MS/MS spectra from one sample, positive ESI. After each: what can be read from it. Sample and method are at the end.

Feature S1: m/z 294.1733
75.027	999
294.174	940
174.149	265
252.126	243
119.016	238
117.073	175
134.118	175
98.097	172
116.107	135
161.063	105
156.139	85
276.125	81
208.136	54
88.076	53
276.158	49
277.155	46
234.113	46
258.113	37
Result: Tentative composition C13H28NO4S+. Eluted at 287 s.
Peak formulas, by exact mass: 75.027 C3H7S+ | 88.076 C4H10NO+ | 98.097 C6H12N+ | 116.107 C6H14NO+ | 117.073 C6H13S+ | 119.016 C4H7O2S+ | 134.118 C6H16NO2+ | 156.139 C9H18NO+ | 161.063 C7H13O2S+ | 174.149 C9H20NO2+ | 208.136 C9H22NO2S+ | 252.126 C10H22NO4S+ | 294.174 C13H28NO4S+ (precursor)

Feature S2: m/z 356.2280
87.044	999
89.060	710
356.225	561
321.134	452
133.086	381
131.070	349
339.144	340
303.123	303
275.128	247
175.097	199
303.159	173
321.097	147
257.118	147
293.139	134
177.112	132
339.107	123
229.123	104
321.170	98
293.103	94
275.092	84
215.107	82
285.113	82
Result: Small ions: 133.086 C6H13O3+, 131.070 C6H11O3+, 89.060 C4H9O2+, 87.044 C4H7O2+. No formula scored well. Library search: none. Eluted at 262 s.

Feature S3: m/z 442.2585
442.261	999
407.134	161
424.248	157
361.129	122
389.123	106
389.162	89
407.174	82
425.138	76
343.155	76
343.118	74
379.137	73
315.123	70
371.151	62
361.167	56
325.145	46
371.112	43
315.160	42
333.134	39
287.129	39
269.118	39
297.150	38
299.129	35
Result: Precursor loses H2O to 424.248. No formula scored well. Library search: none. Eluted at 271 s.

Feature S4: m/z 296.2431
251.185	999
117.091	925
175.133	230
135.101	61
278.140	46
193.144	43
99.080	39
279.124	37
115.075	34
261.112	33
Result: Tentatively CCOCC(C)OCC(C)OCC(C)OCC(C)O (C14H30O5, [M+NH4]+). Eluted at 278 s.
Peak formulas, by exact mass: 117.091 C6H13O2+ | 135.101 C6H15O3+ | 193.144 C9H21O4+ | 251.185 C12H27O5+
Structure candidates for C14H30O5 [M+NH4]+, most likely first: 0.62 CCOCC(C)OCC(C)OCC(C)OCC(C)O | 0.06 2-[2-[2-(2-ethoxypropoxy)propoxy]propoxy]propan-1-ol, CCOC(C)COC(C)COC(C)COC(C)CO | 0.32 none of these

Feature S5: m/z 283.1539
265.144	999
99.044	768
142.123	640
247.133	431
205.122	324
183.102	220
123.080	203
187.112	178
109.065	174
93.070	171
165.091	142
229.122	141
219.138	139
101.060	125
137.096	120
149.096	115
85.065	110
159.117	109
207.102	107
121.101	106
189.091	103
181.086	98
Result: C15H23O5+; most likely C15H22O5 as [M+H]+. No structure assigned. Eluted at 283 s.
Peak formulas, by exact mass: 85.065 C5H9O+ | 93.070 C7H9+ | 99.044 C5H7O2+ | 101.060 C5H9O2+ | 109.065 C7H9O+ | 123.080 C8H11O+ | 137.096 C9H13O+ | 149.096 C10H13O+ | 159.117 C12H15+ | 165.091 C10H13O2+ | 181.086 C10H13O3+ | 183.102 C10H15O3+ | 187.112 C13H15O+ | 189.091 C12H13O2+ | 205.122 C13H17O2+ | 207.102 C12H15O3+ | 219.138 C14H19O2+ | 229.122 C15H17O2+ | 247.133 C15H19O3+ | 265.144 C15H21O4+
Structure candidates for C15H22O5 [M+H]+, most likely first: 0.23 artemisinin, CC1CCC2C(C)C(=O)OC3OC4(C)CCC1C32OO4 | 0.07 CCC1C(=O)OC2OC3(C)CCC4CCCC1C42OO3 | 0.06 CC1COC2OC3(C)CCC4C(C)C(=O)CC1C24OO3 | 0.06 CC1CCC2CC(=O)OC3(C)OC4(C)CCC1C23OO4 | 0.05 CC12CC3OC4CCC(=O)OC4CC3OC1CCCO2 | 0.53 none of these

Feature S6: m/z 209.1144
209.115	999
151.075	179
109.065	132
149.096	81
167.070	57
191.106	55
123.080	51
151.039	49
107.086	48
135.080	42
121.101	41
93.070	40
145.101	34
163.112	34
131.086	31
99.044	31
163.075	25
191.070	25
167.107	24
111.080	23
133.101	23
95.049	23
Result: Tentative composition C10H18NaO3+. This spectrum alone may not be enough to confirm it. Eluted at 271 s.
Peak formulas, by exact mass: 93.070 C7H9+ | 95.049 C6H7O+ | 99.044 C5H7O2+ | 107.086 C8H11+ | 109.065 C7H9O+ | 111.080 C7H11O+ | 123.080 C8H11O+ | 131.086 C10H11+ | 133.101 C10H13+ | 135.080 C9H11O+ | 149.096 C10H13O+ | 167.107 C10H15O2+ | 209.115 C10H18NaO3+ (precursor)

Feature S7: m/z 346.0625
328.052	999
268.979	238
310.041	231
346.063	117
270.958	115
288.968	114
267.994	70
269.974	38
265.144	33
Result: Precursor loses H2O to 328.052, 2 H2O to 310.041. Tentative formulas, best first: C13H17ClN3O4S+ (score 0.44, explains 57%). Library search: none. Eluted at 292 s.

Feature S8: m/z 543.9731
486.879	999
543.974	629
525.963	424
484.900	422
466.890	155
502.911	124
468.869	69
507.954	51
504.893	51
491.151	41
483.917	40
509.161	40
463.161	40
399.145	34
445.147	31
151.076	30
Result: Precursor loses H2O to 525.963, C3H9N to 484.900. No formula scored well. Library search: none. Eluted at 268 s.

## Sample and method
Source given for the study: environmental samples
Mass spectrometer: Q Exactive
Study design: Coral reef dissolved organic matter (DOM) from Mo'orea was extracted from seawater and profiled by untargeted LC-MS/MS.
Method: Q Exactive LC-MS/MS, PPL extract
Material: seawater DOM (PPL extract)
Setting: coral reef, Mo'orea
Dataset: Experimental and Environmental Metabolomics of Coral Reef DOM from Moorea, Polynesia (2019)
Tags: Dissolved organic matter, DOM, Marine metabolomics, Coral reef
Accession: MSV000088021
